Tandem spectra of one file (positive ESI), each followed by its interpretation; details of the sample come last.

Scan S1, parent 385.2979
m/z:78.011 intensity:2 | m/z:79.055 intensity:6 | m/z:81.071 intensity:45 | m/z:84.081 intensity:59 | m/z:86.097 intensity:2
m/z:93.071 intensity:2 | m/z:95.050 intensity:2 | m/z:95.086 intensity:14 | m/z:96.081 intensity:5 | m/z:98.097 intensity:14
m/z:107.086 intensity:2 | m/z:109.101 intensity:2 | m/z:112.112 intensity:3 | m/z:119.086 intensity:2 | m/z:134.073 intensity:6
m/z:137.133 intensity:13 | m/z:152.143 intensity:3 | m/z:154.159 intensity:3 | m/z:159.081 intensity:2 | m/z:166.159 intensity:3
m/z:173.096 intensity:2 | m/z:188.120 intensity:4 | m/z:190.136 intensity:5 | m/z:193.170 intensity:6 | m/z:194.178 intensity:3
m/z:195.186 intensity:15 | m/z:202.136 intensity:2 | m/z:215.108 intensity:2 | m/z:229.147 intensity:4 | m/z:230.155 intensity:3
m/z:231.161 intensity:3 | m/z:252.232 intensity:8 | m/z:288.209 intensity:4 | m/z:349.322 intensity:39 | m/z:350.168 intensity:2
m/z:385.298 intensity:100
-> Neutral losses: HCl to 349.322. Low-mass fragments fit 137.133 C10H17+, 98.097 C6H12N+, 95.086 C7H11+, 84.081 C5H10N+, 81.071 C6H9+. Commonly read as 84.081 (lysine or pipecolate immonium), though other structures fit. No formula scored well. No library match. Eluted at 7.8 min.

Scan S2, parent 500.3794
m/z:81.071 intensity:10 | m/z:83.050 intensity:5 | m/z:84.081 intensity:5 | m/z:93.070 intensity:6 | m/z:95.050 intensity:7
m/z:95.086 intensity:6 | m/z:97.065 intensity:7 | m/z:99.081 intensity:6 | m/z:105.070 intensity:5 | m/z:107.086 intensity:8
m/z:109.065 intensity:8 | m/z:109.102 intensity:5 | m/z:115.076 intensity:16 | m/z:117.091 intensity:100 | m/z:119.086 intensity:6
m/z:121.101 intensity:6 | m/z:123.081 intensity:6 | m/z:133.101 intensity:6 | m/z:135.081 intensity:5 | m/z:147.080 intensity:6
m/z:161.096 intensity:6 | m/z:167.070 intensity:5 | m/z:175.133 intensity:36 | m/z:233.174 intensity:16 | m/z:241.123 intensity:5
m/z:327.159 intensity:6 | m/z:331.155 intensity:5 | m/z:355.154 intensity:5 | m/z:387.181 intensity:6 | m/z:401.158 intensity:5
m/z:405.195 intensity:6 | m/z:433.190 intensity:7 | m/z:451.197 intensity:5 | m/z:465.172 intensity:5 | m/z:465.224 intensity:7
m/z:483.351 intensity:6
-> Likely PPG (8), CC(O)COC(C)COC(C)COC(C)COC(C)COC(C)COC(C)COC(C)CO or a close isomer (C24H50O9, [M+NH4]+). Likely class: Organooxygen compounds. Estimated probability 0.82. Eluted at 7.8 min.
Chance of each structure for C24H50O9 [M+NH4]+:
PPG (8), CC(O)COC(C)COC(C)COC(C)COC(C)COC(C)COC(C)COC(C)CO, p=0.22
none of these, p=0.78

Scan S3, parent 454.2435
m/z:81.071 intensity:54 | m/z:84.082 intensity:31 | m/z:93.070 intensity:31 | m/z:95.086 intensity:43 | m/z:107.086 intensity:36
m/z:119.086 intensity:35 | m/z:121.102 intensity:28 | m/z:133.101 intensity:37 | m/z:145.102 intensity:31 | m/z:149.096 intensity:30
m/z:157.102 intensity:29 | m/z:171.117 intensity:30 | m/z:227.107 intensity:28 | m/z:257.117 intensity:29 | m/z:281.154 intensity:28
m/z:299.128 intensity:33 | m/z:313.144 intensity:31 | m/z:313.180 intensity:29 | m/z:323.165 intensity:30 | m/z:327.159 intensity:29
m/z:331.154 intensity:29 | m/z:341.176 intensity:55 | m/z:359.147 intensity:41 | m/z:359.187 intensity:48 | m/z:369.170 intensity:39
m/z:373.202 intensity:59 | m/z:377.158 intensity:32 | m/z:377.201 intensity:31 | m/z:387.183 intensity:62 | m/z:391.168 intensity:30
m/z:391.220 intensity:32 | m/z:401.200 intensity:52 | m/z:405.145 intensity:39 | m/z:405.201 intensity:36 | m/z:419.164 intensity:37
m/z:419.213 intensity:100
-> Ion formula C23H36NO8+; adduct and structure open. Likely class: Prenol lipids. Estimated probability 1.00. Eluted at 7.8 min.

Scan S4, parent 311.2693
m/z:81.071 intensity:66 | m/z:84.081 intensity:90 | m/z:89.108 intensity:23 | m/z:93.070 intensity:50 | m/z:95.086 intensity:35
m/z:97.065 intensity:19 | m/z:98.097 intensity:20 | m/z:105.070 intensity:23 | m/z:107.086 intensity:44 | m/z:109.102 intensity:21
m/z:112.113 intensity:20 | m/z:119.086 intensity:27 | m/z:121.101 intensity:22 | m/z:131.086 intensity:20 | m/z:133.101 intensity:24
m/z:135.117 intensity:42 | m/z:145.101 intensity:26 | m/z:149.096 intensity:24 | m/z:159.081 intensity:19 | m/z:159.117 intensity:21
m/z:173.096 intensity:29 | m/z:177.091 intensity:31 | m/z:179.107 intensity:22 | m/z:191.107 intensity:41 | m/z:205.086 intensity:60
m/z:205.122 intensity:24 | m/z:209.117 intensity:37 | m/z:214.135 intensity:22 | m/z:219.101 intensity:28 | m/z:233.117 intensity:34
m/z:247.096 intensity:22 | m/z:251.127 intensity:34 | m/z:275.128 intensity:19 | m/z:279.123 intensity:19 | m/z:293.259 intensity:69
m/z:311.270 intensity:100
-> Neutral losses: H2O to 293.259. C18H35N2O2+; most likely C18H34N2O2 as [M+H]+. No structure assigned. A better scan would help confirm this. Estimated probability 0.75. Eluted at 7.8 min.
Chance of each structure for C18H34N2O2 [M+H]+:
1,8-diazacycloicosane-2,9-dione, O=C1CCCCCCCCCCCNC(=O)CCCCCN1, p=0.16
none of these, p=0.84

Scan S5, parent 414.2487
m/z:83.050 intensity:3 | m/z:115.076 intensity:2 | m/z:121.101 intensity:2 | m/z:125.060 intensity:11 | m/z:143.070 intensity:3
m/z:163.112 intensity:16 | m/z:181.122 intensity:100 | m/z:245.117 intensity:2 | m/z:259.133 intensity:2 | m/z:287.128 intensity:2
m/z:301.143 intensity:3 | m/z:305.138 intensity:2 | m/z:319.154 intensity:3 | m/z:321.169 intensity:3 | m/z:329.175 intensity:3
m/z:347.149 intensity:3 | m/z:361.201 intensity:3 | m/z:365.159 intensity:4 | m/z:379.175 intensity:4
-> Peaks explained: 181.122 C11H17O2+, 163.112 C11H15O+, 125.060 C7H9O2+. C21H36NO7+; most likely C21H32O7 as [M+NH4]+. No structure assigned. Estimated probability 0.73. Eluted at 7.8 min.

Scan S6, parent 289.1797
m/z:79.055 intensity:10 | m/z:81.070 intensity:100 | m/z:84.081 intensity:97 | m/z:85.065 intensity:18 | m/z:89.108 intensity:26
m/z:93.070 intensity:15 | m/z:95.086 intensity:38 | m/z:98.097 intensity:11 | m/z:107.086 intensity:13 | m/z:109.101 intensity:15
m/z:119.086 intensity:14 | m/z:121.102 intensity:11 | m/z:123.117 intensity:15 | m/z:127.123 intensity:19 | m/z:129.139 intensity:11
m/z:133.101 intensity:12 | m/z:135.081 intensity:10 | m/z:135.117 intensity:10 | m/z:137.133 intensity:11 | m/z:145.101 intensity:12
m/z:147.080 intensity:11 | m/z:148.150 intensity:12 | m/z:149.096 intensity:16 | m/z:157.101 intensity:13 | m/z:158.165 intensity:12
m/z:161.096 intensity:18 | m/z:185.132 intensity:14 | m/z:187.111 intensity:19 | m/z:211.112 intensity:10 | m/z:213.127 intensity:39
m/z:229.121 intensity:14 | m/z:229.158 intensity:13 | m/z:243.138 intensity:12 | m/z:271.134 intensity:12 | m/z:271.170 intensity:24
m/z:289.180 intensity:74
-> Neutral losses: H2O to 271.170, C2H6O to 243.138, C2H4O2 to 229.158. Low-mass fragments fit 127.123 C7H15N2+, 95.086 C7H11+, 89.108 C4H13N2+, 84.081 C5H10N+, 81.070 C6H9+. Commonly read as 84.081 (lysine or pipecolate immonium), though other structures fit. No formula scored well. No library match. Eluted at 7.8 min.

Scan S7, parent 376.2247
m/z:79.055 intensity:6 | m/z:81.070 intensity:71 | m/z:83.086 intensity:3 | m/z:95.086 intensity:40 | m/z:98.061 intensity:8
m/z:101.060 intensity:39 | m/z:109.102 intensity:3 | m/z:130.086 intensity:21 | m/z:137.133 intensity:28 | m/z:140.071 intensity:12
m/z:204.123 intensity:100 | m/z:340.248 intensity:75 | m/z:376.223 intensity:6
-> Neutral losses: HCl to 340.248. Low-mass fragments fit 137.133 C10H17+, 130.086 C6H12NO2+, 101.060 C5H9O2+, 95.086 C7H11+, 81.070 C6H9+. No formula scored well. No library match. Eluted at 7.8 min.

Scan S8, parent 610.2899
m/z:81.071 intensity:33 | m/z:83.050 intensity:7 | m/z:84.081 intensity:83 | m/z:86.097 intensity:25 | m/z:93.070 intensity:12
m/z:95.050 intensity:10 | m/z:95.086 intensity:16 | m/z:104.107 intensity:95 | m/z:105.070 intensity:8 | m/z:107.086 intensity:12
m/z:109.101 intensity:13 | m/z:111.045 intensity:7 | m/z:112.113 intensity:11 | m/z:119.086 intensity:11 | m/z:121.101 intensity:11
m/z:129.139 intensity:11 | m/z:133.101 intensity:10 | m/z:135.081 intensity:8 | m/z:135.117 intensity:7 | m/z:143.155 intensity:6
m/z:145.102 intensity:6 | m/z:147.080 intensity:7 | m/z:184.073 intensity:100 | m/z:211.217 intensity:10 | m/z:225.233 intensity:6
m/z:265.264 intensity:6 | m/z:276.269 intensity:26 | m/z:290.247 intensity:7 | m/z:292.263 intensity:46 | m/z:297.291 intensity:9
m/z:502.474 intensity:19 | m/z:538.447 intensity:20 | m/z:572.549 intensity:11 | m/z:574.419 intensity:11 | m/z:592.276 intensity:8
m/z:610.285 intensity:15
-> Low-mass fragments fit 104.107 C5H14NO+, 95.086 C7H11+, 86.097 C5H12N+, 84.081 C5H10N+, 81.071 C6H9+. Commonly read as 104.107 (choline), 84.081 (lysine or pipecolate immonium), though other structures fit. Tentative formulas, best first: C36H40N3O6+ 0.09. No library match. Eluted at 7.9 min.

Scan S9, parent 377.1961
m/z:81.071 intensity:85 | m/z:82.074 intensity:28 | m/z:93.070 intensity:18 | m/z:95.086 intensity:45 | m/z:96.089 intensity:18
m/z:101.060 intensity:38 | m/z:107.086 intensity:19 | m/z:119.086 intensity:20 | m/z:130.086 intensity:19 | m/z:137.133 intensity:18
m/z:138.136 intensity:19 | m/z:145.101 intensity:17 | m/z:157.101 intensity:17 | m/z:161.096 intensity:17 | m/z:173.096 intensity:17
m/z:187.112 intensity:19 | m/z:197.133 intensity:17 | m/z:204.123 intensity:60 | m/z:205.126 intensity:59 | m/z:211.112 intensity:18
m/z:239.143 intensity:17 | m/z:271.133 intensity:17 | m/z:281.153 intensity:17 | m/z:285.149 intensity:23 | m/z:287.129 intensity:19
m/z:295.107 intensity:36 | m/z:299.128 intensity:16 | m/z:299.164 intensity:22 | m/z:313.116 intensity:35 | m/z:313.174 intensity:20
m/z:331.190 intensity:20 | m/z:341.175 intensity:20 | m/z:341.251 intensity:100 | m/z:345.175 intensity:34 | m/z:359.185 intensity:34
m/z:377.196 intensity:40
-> Neutral losses: 2 H2O to 341.175, C6H12O6 to 197.133. C21H29O6+; most likely C21H28O6 as [M+H]+. No structure assigned. Estimated probability 0.71. Eluted at 7.9 min.

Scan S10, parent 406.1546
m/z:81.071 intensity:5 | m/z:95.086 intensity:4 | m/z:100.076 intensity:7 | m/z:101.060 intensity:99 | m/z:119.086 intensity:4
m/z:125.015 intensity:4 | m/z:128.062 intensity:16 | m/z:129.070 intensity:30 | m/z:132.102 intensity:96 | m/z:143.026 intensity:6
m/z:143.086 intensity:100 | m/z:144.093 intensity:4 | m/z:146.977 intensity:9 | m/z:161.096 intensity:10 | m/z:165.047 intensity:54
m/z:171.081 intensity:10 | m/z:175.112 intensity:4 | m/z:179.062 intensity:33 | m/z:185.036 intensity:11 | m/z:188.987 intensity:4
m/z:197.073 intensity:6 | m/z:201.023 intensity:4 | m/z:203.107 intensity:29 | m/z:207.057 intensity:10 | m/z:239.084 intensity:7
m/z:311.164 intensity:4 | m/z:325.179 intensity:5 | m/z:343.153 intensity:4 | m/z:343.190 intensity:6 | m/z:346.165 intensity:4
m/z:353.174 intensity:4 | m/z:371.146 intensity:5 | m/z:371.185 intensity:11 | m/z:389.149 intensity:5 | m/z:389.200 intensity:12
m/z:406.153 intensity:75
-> Low-mass fragments fit 161.096 C11H13O+, 143.086 C11H11+, 132.102 C6H14NO2+, 129.070 C10H9+, 101.060 C5H9O2+. No formula scored well. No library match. Eluted at 7.9 min.

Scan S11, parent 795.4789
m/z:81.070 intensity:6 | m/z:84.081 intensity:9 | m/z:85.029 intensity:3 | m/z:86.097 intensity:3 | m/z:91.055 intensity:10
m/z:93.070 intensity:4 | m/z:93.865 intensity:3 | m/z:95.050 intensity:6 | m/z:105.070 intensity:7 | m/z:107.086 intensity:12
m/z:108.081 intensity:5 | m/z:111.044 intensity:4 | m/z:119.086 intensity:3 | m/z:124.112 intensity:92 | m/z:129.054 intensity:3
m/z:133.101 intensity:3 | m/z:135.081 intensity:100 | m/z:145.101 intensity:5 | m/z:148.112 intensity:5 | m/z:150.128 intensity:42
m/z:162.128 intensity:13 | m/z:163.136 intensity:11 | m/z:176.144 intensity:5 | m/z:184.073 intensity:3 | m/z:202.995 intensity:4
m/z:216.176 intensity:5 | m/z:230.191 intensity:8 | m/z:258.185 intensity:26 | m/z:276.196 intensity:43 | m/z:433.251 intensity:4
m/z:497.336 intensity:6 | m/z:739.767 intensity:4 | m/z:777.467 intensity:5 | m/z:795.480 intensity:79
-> Low-mass fragments fit 162.128 C11H16N+, 150.128 C10H16N+, 135.081 C9H11O+, 124.112 C8H14N+, 107.086 C8H11+. No formula scored well. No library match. Eluted at 7.9 min.

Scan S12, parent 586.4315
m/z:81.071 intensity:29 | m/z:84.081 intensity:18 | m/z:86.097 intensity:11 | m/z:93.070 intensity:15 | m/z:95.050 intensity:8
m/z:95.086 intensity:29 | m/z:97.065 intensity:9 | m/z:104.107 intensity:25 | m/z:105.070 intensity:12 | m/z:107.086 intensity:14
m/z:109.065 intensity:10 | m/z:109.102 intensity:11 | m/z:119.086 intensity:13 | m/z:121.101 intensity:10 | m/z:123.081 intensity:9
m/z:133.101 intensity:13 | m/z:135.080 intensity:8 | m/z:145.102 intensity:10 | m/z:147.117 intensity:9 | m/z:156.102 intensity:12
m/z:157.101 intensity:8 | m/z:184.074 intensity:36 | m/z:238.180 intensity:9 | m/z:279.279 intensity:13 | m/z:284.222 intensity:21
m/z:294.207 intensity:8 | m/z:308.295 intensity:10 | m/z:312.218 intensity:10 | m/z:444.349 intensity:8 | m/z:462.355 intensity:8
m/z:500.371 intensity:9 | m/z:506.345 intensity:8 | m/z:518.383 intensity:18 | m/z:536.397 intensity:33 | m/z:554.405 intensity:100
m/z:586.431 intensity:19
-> Low-mass fragments fit 104.107 C5H14NO+, 95.086 C7H11+, 93.070 C7H9+, 84.081 C5H10N+, 81.071 C6H9+. Commonly read as 104.107 (choline), 84.081 (lysine or pipecolate immonium), though other structures fit. No formula scored well. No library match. Eluted at 8.0 min.

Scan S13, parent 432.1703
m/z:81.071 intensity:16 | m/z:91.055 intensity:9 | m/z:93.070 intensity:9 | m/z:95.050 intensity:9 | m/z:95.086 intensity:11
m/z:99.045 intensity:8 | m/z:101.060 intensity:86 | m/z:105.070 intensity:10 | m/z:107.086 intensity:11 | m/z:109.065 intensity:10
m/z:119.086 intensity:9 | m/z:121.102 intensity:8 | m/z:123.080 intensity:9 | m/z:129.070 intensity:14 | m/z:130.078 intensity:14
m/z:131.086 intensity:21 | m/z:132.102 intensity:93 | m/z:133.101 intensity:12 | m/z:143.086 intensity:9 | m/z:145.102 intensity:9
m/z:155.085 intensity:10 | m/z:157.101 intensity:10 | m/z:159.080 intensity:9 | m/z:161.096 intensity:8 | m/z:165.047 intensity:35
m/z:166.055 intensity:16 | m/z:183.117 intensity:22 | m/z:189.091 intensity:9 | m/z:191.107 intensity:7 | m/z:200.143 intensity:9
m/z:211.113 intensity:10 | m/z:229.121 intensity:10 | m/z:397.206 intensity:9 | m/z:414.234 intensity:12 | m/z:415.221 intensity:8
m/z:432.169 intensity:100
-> Low-mass fragments fit 132.102 C6H14NO2+, 131.086 C10H11+, 129.070 C10H9+, 101.060 C5H9O2+, 81.071 C6H9+. No formula scored well. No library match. Eluted at 8.0 min.

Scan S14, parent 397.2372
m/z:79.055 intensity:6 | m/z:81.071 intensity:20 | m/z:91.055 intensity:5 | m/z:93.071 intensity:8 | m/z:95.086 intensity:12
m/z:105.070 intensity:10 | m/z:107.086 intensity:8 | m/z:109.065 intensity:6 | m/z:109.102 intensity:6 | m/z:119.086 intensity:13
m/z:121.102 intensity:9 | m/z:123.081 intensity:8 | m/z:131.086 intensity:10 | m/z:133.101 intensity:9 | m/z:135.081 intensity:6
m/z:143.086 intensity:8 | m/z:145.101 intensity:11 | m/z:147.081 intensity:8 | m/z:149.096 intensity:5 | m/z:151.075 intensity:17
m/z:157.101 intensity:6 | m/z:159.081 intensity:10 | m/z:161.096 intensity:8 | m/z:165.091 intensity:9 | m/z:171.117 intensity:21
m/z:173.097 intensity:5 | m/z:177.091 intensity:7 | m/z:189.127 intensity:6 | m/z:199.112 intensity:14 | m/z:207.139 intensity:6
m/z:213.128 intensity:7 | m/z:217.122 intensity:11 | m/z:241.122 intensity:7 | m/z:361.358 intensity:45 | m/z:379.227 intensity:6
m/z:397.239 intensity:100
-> Neutral losses: H2O to 379.227. Low-mass fragments fit 171.117 C13H15+, 131.086 C10H11+, 119.086 C9H11+, 95.086 C7H11+, 81.071 C6H9+. No formula scored well. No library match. Eluted at 8.0 min.

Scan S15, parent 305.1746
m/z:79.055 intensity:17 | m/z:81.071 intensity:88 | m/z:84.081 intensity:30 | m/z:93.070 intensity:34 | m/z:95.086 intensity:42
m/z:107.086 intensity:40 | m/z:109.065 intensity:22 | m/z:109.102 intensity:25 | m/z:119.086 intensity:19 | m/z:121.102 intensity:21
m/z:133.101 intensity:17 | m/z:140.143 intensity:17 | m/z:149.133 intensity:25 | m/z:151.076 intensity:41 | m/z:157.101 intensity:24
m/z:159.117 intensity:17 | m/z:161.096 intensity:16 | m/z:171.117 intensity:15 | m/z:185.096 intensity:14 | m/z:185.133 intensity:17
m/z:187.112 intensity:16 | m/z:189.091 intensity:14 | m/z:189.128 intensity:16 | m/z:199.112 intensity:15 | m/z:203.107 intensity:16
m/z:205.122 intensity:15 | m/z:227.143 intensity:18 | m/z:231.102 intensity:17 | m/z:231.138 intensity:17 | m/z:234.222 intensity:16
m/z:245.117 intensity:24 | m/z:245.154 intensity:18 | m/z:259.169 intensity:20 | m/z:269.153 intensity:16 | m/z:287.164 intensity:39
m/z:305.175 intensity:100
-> Neutral losses: H2O to 287.164, CH2O2 to 259.169, C2H4O2 to 245.154, C6H10O4 to 159.117. Low-mass fragments fit 107.086 C8H11+, 95.086 C7H11+, 93.070 C7H9+, 84.081 C5H10N+, 81.071 C6H9+. Commonly read as 84.081 (lysine or pipecolate immonium), though other structures fit. No formula scored well. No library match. Eluted at 8.0 min.

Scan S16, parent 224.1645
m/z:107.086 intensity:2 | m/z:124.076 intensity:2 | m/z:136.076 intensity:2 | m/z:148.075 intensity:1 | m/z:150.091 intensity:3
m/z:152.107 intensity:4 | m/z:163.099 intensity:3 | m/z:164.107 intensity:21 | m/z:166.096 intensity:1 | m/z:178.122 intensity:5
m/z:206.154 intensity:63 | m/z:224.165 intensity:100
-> Neutral losses: H2O to 206.154. Peaks explained: 206.154 C13H20NO+, 164.107 C10H14NO+. C13H22NO2+; most likely C13H21NO2 as [M+H]+. No structure assigned. Estimated probability 0.85. Eluted at 8.0 min.

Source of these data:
Source given for the study: environmental samples
Acquired on: Q Exactive
Study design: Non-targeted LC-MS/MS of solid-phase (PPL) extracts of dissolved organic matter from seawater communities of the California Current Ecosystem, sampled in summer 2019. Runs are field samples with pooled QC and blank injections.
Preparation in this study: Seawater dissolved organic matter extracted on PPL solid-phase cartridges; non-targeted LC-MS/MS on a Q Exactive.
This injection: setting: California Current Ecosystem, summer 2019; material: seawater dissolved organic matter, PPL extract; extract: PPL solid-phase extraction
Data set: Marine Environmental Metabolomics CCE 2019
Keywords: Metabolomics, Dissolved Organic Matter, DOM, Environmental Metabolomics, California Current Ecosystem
